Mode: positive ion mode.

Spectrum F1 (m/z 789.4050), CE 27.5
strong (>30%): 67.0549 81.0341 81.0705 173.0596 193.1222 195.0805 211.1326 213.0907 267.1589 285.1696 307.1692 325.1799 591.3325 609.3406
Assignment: Fragments with one fitting formula: 81.0705 C6H9+, 81.0341 C5H5O+. No confident formula. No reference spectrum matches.

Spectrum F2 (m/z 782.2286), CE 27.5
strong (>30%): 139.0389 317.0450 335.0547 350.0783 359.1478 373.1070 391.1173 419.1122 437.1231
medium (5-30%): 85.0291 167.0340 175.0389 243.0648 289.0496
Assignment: Tentative composition C38H40NO17+. Confidence 0.76.
Peak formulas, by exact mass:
- 85.0291: C4H5O2+
- 139.0389: C7H7O3+
- 167.0340: C8H7O4+
- 175.0389: C10H7O3+
- 243.0648: C14H11O4+
- 335.0547: C19H11O6+
- 350.0783: C20H14O6+•
- 373.1070: C23H17O5+
- 391.1173: C23H19O6+
- 419.1122: C24H19O7+
- 437.1231: C24H21O8+

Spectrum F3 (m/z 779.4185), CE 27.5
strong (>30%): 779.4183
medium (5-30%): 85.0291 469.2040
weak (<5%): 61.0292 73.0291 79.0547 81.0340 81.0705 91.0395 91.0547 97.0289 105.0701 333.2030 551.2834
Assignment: Fragments with one fitting formula: 105.0701 C8H9+, 97.0289 C5H5O2+, 91.0547 C7H7+, 91.0395 C3H7O3+, 85.0291 C4H5O2+, 81.0705 C6H9+, 81.0340 C5H5O+, 79.0547 C6H7+. Often a marker: 91.0547 (benzyl or tropylium); isomers are possible. No confident formula. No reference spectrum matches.

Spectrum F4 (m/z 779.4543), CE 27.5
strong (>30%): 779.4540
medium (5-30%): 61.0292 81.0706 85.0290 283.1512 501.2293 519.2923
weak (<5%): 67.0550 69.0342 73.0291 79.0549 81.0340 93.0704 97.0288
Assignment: C40H68NaO13+; most likely C40H68O13 as [M+Na]+. No structure assigned. Confidence 0.81.
Peak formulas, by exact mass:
- 61.0292: C2H5O2+
- 67.0550: C5H7+
- 69.0342: C4H5O+
- 73.0291: C3H5O2+
- 79.0549: C6H7+
- 81.0340: C5H5O+
- 81.0706: C6H9+
- 85.0290: C4H5O2+
- 93.0704: C7H9+
- 97.0288: C5H5O2+
- 283.1512: C13H24NaO5+
- 519.2923: C27H44NaO8+
- 779.4540: C40H68NaO13+ (precursor)

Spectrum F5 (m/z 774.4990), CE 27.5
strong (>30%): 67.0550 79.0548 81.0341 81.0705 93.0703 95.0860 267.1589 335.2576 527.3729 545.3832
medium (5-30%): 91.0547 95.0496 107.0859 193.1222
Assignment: Fragments with one fitting formula: 107.0859 C8H11+, 95.0860 C7H11+, 95.0496 C6H7O+, 93.0703 C7H9+, 91.0547 C7H7+, 81.0705 C6H9+, 81.0341 C5H5O+, 79.0548 C6H7+. Often a marker: 91.0547 (benzyl or tropylium); isomers are possible. No confident formula. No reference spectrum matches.

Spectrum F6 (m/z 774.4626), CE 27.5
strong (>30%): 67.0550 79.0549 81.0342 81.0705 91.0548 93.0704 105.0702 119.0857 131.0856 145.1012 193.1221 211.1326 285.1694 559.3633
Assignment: C39H68NO14+; most likely C39H64O14 as [M+NH4]+. No structure assigned. Confidence 0.80.
Peak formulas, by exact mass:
- 67.0550: C5H7+
- 79.0549: C6H7+
- 81.0342: C5H5O+
- 81.0705: C6H9+
- 91.0548: C7H7+
- 93.0704: C7H9+
- 105.0702: C8H9+
- 119.0857: C9H11+
- 131.0856: C10H11+
- 145.1012: C11H13+
- 193.1221: C12H17O2+
- 211.1326: C12H19O3+
- 285.1694: C15H25O5+

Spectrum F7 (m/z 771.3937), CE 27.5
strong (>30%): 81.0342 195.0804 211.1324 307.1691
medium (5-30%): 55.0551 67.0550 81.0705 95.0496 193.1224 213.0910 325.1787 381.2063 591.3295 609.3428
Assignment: Mass differences fit C6H10O5 to 609.3428, C6H12O6 to 591.3295. Fragments with one fitting formula: 95.0496 C6H7O+, 81.0705 C6H9+, 81.0342 C5H5O+. No confident formula. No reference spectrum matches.

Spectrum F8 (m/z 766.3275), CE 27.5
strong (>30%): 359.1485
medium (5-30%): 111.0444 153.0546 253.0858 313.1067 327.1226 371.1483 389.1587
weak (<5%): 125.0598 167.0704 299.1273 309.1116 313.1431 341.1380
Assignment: C37H52NO16+; most likely C37H48O16 as [M+NH4]+. No structure assigned. Likely class: 2-arylbenzofuran flavonoids. Confidence 0.89.
Peak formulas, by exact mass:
- 111.0444: C6H7O2+
- 125.0598: C7H9O2+
- 153.0546: C8H9O3+
- 167.0704: C9H11O3+
- 253.0858: C16H13O3+
- 299.1273: C18H19O4+
- 309.1116: C19H17O4+
- 313.1067: C18H17O5+
- 313.1431: C19H21O4+
- 327.1226: C19H19O5+
- 341.1380: C20H21O5+
- 359.1485: C20H23O6+
- 371.1483: C21H23O6+
- 389.1587: C21H25O7+

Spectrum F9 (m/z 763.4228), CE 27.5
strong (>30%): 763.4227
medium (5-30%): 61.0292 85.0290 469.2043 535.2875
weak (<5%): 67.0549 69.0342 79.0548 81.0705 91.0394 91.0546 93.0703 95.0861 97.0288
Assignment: Tentative composition C39H64NaO13+. Confidence 0.56.
Peak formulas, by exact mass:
- 61.0292: C2H5O2+
- 67.0549: C5H7+
- 69.0342: C4H5O+
- 79.0548: C6H7+
- 81.0705: C6H9+
- 85.0290: C4H5O2+
- 91.0394: C3H7O3+
- 91.0546: C7H7+
- 93.0703: C7H9+
- 95.0861: C7H11+
- 97.0288: C5H5O2+
- 469.2043: C21H34NaO10+
- 535.2875: C27H44NaO9+
- 763.4227: C39H64NaO13+ (precursor)

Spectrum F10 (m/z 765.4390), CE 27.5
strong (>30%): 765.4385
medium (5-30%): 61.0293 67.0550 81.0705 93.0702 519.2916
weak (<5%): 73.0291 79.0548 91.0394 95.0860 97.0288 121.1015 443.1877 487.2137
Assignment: C39H66NaO13+; most likely C39H66O13 as [M+Na]+. No structure assigned. Confidence 0.81.
Peak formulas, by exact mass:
- 61.0293: C2H5O2+
- 67.0550: C5H7+
- 73.0291: C3H5O2+
- 79.0548: C6H7+
- 81.0705: C6H9+
- 91.0394: C3H7O3+
- 93.0702: C7H9+
- 95.0860: C7H11+
- 97.0288: C5H5O2+
- 121.1015: C9H13+
- 519.2916: C27H44NaO8+
- 765.4385: C39H66NaO13+ (precursor)

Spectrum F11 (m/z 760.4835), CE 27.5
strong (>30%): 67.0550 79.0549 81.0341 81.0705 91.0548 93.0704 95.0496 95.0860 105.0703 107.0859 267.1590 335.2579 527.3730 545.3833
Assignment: Fragments with one fitting formula: 107.0859 C8H11+, 105.0703 C8H9+, 95.0860 C7H11+, 95.0496 C6H7O+, 93.0704 C7H9+, 91.0548 C7H7+, 81.0705 C6H9+, 81.0341 C5H5O+, 79.0549 C6H7+. Often a marker: 91.0548 (benzyl or tropylium); isomers are possible. No confident formula. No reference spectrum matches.

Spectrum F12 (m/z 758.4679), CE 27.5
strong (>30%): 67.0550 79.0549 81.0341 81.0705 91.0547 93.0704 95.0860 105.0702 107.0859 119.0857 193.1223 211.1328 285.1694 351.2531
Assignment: C39H68NO13+; most likely C39H64O13 as [M+NH4]+. No structure assigned. Confidence 0.80.
Peak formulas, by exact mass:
- 67.0550: C5H7+
- 79.0549: C6H7+
- 81.0341: C5H5O+
- 81.0705: C6H9+
- 91.0547: C7H7+
- 93.0704: C7H9+
- 95.0860: C7H11+
- 105.0702: C8H9+
- 107.0859: C8H11+
- 119.0857: C9H11+
- 193.1223: C12H17O2+
- 211.1328: C12H19O3+
- 285.1694: C15H25O5+
- 351.2531: C21H35O4+

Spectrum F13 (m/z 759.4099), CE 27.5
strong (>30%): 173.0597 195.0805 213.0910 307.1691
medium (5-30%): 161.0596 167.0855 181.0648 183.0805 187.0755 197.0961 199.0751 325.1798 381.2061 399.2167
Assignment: Formula candidates: C45H59O10+ (93% of fragment height). The first would be C45H58O10 as [M+H]+. If C45H59O10+: fragment formulas: 399.2167 C24H31O5+, 381.2061 C24H29O4+, 325.1798 C21H25O3+, 307.1691 C21H23O2+, 213.0910 C14H13O2+, 199.0751 C13H11O2+, 197.0961 C14H13O+, 195.0805 C14H11O+, 187.0755 C12H11O2+, 183.0805 C13H11O+, 181.0648 C13H9O+, 173.0597 C11H9O2+, 167.0855 C13H11+, 161.0596 C10H9O2+. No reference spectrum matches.

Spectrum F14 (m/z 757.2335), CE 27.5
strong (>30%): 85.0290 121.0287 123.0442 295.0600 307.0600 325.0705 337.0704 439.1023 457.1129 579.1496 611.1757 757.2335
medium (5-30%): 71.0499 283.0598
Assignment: Tentative composition C37H41O17+. Confidence 0.61.
Peak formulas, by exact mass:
- 71.0499: C4H7O+
- 85.0290: C4H5O2+
- 121.0287: C7H5O2+
- 123.0442: C7H7O2+
- 283.0598: C16H11O5+
- 295.0600: C17H11O5+
- 307.0600: C18H11O5+
- 325.0705: C18H13O6+
- 337.0704: C19H13O6+
- 439.1023: C23H19O9+
- 457.1129: C23H21O10+
- 579.1496: C30H27O12+
- 611.1757: C31H31O13+
- 757.2335: C37H41O17+ (precursor)

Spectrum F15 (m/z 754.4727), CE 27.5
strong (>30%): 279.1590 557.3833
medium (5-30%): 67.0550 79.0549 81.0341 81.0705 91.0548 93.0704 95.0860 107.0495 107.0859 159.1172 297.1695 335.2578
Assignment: Tentative composition C40H68NO12+. Confidence 0.55.
Peak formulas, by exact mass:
- 67.0550: C5H7+
- 79.0549: C6H7+
- 81.0341: C5H5O+
- 81.0705: C6H9+
- 91.0548: C7H7+
- 93.0704: C7H9+
- 95.0860: C7H11+
- 107.0495: C7H7O+
- 107.0859: C8H11+
- 159.1172: C12H15+
- 279.1590: C16H23O4+
- 297.1695: C16H25O5+
- 335.2578: C21H35O3+
- 557.3833: C34H53O6+

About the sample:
Source given for the study: Lespedeza thunbergii subsp. Formosa
Acquired on: Q Exactive
Data set: Reference metabolome of Lespedeza thunbergii subsp. Formosa, several tissues, redundant spectra removed
